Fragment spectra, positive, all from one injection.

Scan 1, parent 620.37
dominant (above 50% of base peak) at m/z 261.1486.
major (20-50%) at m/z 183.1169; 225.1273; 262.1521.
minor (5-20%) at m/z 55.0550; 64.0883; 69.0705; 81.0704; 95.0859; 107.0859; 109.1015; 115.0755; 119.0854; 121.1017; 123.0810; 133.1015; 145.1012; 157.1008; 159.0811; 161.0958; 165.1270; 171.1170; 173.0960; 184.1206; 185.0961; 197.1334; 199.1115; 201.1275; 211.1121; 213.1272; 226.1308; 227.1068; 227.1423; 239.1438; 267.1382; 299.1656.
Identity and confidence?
Low-mass fragments fit 171.1170 C13H15+, 157.1008 C12H13+, 145.1012 C11H13+, 123.0810 C8H11O+, 119.0854 C9H11+, 115.0755 C6H11O2+, 109.1015 C8H13+, 107.0859 C8H11+, 95.0859 C7H11+, 81.0704 C6H9+, 69.0705 C5H9+, 55.0550 C4H7+. tR 376 s.

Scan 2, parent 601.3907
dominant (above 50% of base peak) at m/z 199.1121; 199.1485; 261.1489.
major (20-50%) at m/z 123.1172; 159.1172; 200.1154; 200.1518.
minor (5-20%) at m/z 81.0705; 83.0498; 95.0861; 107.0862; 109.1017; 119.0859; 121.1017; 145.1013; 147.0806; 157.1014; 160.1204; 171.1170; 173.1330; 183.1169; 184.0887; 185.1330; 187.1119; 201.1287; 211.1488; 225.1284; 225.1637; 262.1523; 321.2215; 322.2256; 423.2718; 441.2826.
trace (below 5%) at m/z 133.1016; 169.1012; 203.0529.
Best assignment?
Low-mass fragments fit 173.1330 C13H17+, 171.1170 C13H15+, 159.1172 C12H15+, 157.1014 C12H13+, 145.1013 C11H13+, 123.1172 C9H15+, 119.0859 C9H11+, 109.1017 C8H13+, 107.0862 C8H11+, 95.0861 C7H11+, 83.0498 C5H7O+, 81.0705 C6H9+. tR 377 s.

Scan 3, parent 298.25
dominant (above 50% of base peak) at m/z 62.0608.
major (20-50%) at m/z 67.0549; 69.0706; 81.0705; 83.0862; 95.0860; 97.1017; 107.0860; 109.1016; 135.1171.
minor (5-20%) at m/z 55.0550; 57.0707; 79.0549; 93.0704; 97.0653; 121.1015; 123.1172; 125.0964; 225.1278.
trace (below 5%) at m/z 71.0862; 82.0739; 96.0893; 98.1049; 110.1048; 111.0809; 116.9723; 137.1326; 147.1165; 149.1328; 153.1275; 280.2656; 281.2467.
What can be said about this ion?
Low-mass fragments fit 125.0964 C8H13O+, 123.1172 C9H15+, 109.1016 C8H13+, 107.0860 C8H11+, 97.1017 C7H13+, 97.0653 C6H9O+, 95.0860 C7H11+, 93.0704 C7H9+, 83.0862 C6H11+, 81.0705 C6H9+, 79.0549 C6H7+, 69.0706 C5H9+, 67.0549 C5H7+, 62.0608 C2H8NO+. tR 375 s.

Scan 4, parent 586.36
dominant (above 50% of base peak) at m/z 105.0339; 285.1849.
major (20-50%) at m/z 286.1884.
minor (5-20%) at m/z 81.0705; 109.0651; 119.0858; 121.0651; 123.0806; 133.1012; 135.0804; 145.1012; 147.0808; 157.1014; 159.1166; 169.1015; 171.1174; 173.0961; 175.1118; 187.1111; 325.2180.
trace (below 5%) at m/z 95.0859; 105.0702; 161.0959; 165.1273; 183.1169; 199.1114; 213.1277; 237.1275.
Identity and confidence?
Low-mass fragments fit 171.1174 C13H15+, 169.1015 C13H13+, 159.1166 C12H15+, 157.1014 C12H13+, 145.1012 C11H13+, 135.0804 C9H11O+, 123.0806 C8H11O+, 121.0651 C8H9O+, 119.0858 C9H11+, 109.0651 C7H9O+, 81.0705 C6H9+. tR 381 s.

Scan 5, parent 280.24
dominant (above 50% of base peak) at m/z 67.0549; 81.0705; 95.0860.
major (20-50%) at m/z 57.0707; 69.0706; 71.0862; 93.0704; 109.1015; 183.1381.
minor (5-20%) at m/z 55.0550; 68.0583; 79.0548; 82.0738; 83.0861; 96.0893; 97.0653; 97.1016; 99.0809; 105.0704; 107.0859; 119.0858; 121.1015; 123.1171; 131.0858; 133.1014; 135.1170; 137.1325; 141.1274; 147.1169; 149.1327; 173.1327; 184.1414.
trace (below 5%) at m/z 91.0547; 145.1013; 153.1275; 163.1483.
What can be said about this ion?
Low-mass fragments fit 149.1327 C11H17+, 147.1169 C11H15+, 141.1274 C9H17O+, 137.1325 C10H17+, 123.1171 C9H15+, 119.0858 C9H11+, 109.1015 C8H13+, 107.0859 C8H11+, 105.0704 C8H9+, 99.0809 C6H11O+, 97.1016 C7H13+, 97.0653 C6H9O+, 95.0860 C7H11+, 93.0704 C7H9+, 83.0861 C6H11+, 81.0705 C6H9+, 79.0548 C6H7+, 71.0862 C5H11+, 69.0706 C5H9+, 67.0549 C5H7+, 57.0707 C4H9+, 55.0550 C4H7+. tR 377 s.

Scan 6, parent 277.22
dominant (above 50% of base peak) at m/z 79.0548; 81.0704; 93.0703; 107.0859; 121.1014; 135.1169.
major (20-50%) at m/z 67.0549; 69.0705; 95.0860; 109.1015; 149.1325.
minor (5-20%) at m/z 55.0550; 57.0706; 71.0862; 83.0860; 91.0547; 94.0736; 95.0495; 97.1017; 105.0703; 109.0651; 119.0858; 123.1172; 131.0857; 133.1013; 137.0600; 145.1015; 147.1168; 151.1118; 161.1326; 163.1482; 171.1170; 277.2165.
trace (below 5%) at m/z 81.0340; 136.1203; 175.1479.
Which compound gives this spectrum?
Low-mass fragments fit 71.0862 C5H11+, 69.0705 C5H9+, 67.0549 C5H7+, 57.0706 C4H9+, 55.0550 C4H7+. tR 377 s.

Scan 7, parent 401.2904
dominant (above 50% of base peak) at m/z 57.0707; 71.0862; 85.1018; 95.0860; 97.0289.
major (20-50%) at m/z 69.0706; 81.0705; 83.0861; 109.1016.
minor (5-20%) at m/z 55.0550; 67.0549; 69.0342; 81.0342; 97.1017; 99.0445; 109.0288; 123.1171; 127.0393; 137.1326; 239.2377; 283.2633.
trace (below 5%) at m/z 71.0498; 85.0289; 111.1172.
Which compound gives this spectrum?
Low-mass fragments fit 137.1326 C10H17+, 127.0393 C6H7O3+, 123.1171 C9H15+, 109.1016 C8H13+, 109.0288 C6H5O2+, 99.0445 C5H7O2+, 97.1017 C7H13+, 97.0289 C5H5O2+, 95.0860 C7H11+, 85.1018 C6H13+, 83.0861 C6H11+, 81.0705 C6H9+, 81.0342 C5H5O+, 71.0862 C5H11+, 69.0706 C5H9+, 69.0342 C4H5O+, 67.0549 C5H7+, 55.0550 C4H7+. tR 375 s.

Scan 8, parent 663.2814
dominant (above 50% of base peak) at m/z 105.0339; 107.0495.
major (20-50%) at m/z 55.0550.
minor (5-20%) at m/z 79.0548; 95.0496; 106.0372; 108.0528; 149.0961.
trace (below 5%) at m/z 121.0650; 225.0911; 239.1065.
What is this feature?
Low-mass fragments fit 149.0961 C10H13O+, 107.0495 C7H7O+, 95.0496 C6H7O+, 79.0548 C6H7+, 55.0550 C4H7+. tR 377 s.

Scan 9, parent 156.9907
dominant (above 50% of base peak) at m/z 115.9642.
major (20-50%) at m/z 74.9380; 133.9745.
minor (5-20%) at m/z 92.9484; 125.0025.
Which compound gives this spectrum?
Reads as inorganic or metal-containing ion. tR 382 s.

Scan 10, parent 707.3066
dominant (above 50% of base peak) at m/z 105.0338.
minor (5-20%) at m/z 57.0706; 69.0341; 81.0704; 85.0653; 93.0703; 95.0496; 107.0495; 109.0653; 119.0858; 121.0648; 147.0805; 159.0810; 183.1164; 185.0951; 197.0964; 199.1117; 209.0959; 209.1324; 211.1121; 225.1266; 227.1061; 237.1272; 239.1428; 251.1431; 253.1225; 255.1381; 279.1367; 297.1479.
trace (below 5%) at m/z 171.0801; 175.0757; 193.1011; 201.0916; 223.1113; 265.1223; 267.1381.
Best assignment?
Low-mass fragments fit 121.0648 C8H9O+, 119.0858 C9H11+, 109.0653 C7H9O+, 107.0495 C7H7O+, 95.0496 C6H7O+, 93.0703 C7H9+, 85.0653 C5H9O+, 81.0704 C6H9+, 69.0341 C4H5O+, 57.0706 C4H9+. tR 383 s.

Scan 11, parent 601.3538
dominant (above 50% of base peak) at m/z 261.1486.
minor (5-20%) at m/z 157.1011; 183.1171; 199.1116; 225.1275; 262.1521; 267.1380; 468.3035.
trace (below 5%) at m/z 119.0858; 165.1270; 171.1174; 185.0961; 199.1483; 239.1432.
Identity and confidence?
Low-mass fragments fit 157.1011 C12H13+. tR 375 s.

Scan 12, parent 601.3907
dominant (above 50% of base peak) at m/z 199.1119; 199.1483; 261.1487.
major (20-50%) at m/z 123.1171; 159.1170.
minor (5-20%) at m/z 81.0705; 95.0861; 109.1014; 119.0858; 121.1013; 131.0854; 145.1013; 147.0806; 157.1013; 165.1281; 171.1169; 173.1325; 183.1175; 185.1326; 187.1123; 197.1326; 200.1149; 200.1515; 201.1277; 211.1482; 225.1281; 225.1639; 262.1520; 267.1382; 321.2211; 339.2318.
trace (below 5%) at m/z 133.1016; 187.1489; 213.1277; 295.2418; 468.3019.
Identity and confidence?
Low-mass fragments fit 173.1325 C13H17+, 171.1169 C13H15+, 165.1281 C11H17O+, 159.1170 C12H15+, 157.1013 C12H13+, 145.1013 C11H13+, 131.0854 C10H11+, 123.1171 C9H15+, 119.0858 C9H11+, 109.1014 C8H13+, 95.0861 C7H11+, 81.0705 C6H9+. tR 376 s.

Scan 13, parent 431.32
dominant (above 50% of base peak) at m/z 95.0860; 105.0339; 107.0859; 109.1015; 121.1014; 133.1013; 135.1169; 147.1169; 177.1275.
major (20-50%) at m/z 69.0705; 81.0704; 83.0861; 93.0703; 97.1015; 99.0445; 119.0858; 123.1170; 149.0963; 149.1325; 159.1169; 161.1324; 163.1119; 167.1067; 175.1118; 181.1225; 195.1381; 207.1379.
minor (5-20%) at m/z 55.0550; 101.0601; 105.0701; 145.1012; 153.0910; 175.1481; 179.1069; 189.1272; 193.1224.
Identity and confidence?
Low-mass fragments fit 163.1119 C11H15O+, 161.1324 C12H17+, 159.1169 C12H15+, 149.1325 C11H17+, 149.0963 C10H13O+, 147.1169 C11H15+, 145.1012 C11H13+, 123.1170 C9H15+, 119.0858 C9H11+, 109.1015 C8H13+, 107.0859 C8H11+, 105.0701 C8H9+, 101.0601 C5H9O2+, 99.0445 C5H7O2+, 97.1015 C7H13+, 95.0860 C7H11+, 93.0703 C7H9+, 83.0861 C6H11+, 81.0704 C6H9+, 69.0705 C5H9+, 55.0550 C4H7+. tR 380 s.

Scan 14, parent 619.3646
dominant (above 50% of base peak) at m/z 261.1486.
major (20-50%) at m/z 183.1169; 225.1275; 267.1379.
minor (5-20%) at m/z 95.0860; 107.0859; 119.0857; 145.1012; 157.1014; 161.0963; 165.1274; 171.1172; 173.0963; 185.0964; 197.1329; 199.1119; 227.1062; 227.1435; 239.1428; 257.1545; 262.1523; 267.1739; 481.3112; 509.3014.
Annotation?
Low-mass fragments fit 171.1172 C13H15+, 165.1274 C11H17O+, 157.1014 C12H13+, 145.1012 C11H13+, 119.0857 C9H11+, 107.0859 C8H11+, 95.0860 C7H11+. tR 375 s.

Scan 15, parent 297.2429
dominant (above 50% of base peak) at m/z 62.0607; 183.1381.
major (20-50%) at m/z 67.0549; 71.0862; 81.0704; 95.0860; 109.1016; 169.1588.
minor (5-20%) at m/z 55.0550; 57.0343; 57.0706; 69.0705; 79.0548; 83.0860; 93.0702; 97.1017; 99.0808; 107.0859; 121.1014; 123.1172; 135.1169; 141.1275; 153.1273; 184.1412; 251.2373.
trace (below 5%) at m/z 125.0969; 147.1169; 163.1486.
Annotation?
Low-mass fragments fit 169.1588 C11H21O+, 141.1275 C9H17O+, 123.1172 C9H15+, 109.1016 C8H13+, 107.0859 C8H11+, 99.0808 C6H11O+, 97.1017 C7H13+, 95.0860 C7H11+, 93.0702 C7H9+, 83.0860 C6H11+, 81.0704 C6H9+, 79.0548 C6H7+, 71.0862 C5H11+, 69.0705 C5H9+, 67.0549 C5H7+, 62.0607 C2H8NO+, 57.0706 C4H9+. tR 378 s.

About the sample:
Sample origin: Euphorbiaceae
MS platform: Q-Exactive Plus
Preparation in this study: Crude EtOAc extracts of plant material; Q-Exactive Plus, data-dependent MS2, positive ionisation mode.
Setting: New Caledonia
Material: plant crude extract
Method: Q-Exactive Plus, ddMS2, positive mode
Extract: ethyl acetate
Title: New Caledonian Euphorbiaceae part1
